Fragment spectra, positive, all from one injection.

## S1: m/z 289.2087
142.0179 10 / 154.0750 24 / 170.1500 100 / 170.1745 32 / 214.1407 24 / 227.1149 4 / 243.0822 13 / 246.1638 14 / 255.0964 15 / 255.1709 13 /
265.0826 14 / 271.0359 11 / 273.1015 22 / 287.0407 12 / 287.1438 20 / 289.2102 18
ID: Tentative composition C14H29N2O4+. This scan alone may not settle the call. Retention time: 3.2 min.

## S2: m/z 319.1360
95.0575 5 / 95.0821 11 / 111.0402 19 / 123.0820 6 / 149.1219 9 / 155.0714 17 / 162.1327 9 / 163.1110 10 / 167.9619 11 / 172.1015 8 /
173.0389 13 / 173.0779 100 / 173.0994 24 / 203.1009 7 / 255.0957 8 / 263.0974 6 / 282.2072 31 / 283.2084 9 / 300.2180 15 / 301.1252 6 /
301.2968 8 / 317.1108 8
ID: Precursor loses C6H10O4 to 173.0779. Low-mass fragments fit 123.0820 C8H11O+. Formula: undetermined. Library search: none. Retention time: 3.3 min.

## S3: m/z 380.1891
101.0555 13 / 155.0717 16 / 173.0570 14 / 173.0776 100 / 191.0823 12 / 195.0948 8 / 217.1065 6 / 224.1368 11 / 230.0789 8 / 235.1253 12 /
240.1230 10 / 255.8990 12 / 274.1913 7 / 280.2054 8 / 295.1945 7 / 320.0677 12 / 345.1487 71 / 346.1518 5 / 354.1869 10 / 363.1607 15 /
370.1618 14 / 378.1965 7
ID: Precursor loses NH3 to 363.1607, H2O + NH3 to 345.1487. Formula: undetermined. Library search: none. Retention time: 3.3 min.

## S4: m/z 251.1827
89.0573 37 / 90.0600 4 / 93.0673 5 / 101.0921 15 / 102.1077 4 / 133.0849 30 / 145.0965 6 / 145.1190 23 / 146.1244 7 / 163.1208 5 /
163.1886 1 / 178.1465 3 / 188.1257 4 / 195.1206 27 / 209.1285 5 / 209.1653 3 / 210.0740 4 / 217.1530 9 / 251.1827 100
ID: Tentative composition C12H27O5+. This scan alone may not settle the call. Retention time: 3.4 min.

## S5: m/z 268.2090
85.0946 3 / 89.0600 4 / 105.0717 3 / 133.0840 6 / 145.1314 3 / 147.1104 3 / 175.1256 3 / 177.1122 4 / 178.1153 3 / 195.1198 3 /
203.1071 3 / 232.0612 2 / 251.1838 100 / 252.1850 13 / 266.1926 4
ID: Precursor loses NH3 to 251.1838. Formula candidates: C16H30NS+ (42% of fragment height). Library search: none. Retention time: 3.4 min.

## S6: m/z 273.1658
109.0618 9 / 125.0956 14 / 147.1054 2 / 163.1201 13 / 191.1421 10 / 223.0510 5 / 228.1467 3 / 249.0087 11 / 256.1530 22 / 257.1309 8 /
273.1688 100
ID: Tentative composition C12H26NaO5+. Another ion of the same compound would help confirm this. Retention time: 3.4 min.

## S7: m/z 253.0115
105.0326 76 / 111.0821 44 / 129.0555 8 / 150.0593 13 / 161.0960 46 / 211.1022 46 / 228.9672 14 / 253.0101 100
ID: [M+H]+ of C10H8N2O2S2; best candidate, uncertain: N-(4-oxo-2-sulfanylidene-1,3-thiazolidin-3-yl)benzamide, O=C(NN1C(=O)CSC1=S)c1ccccc1. Retention time: 3.5 min.

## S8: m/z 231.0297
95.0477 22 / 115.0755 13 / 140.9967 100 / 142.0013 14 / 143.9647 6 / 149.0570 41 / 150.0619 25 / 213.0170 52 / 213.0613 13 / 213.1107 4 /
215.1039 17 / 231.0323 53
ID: Formula candidates: C7H12NaO5S+ (72% of fragment height). Top candidate: [M+Na]+ of C7H12O5S. Under C7H12NaO5S+: fragments: 213.0170 C7H10NaO4S+, 149.0570 C7H10NaO2+, 140.9967 C4H6NaO2S+, 115.0755 C6H11O2+. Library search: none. Retention time: 3.5 min.

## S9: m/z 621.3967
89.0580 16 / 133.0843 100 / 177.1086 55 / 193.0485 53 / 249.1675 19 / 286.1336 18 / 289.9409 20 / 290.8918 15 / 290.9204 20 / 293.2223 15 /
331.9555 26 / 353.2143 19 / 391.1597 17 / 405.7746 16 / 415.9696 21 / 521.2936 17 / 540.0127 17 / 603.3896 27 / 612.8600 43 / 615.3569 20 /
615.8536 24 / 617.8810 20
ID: Precursor loses H2O to 603.3896. Low-mass fragments fit 89.0580 C4H9O2+. Formula: undetermined. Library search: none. Retention time: 3.6 min.

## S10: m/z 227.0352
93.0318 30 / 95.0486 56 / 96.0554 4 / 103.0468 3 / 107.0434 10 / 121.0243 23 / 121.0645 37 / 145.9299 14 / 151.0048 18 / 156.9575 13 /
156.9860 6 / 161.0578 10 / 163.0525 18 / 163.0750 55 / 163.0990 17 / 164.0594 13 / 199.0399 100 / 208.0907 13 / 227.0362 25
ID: Precursor loses CO to 199.0399. Formula candidates: C10H11O4S+ (61% of fragment height). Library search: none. Retention time: 3.6 min.

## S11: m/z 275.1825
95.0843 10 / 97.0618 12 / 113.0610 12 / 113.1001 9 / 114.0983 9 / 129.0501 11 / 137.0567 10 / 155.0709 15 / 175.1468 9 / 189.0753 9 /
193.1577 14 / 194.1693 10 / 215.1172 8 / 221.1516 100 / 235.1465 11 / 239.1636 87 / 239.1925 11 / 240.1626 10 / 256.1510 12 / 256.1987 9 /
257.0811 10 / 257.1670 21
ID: Precursor loses 2 H2O to 239.1636, 3 H2O to 221.1516. Formula candidates: C14H27O5+ (45% of fragment height). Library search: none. Retention time: 3.7 min.

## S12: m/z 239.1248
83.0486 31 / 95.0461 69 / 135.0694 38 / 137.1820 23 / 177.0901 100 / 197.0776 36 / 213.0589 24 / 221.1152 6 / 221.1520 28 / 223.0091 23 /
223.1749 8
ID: Precursor loses C3H6 to 197.0776. Formula: undetermined. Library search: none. Retention time: 3.9 min.

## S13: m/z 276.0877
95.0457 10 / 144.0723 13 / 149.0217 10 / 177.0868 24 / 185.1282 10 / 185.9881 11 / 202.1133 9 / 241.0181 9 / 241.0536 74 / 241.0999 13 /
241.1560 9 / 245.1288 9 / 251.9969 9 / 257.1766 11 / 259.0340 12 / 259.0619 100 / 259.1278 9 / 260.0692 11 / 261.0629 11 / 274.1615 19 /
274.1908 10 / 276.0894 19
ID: Precursor loses NH3 to 259.0619. Formula: undetermined. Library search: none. Retention time: 3.9 min.

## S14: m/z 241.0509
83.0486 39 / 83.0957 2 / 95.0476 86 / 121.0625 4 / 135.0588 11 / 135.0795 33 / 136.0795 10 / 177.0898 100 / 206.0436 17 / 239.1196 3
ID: Formula candidates: C11H13O4S+ (66% of fragment height). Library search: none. Retention time: 3.9 min.

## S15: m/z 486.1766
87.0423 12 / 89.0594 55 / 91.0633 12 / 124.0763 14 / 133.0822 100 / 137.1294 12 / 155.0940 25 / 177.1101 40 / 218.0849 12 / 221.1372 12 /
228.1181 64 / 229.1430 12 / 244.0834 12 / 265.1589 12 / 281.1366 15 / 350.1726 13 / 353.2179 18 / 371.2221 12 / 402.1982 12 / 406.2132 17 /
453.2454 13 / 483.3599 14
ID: Low-mass fragments fit 89.0594 C4H9O2+, 87.0423 C4H7O2+. Formula: undetermined. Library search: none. Retention time: 3.9 min.

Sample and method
Source: Homo sapiens
MS platform: maXis
Preparation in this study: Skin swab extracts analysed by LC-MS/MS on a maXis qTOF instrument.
Material: skin swab extract
Study: skin swabs
Keywords: skin swabs, lesions
Accession: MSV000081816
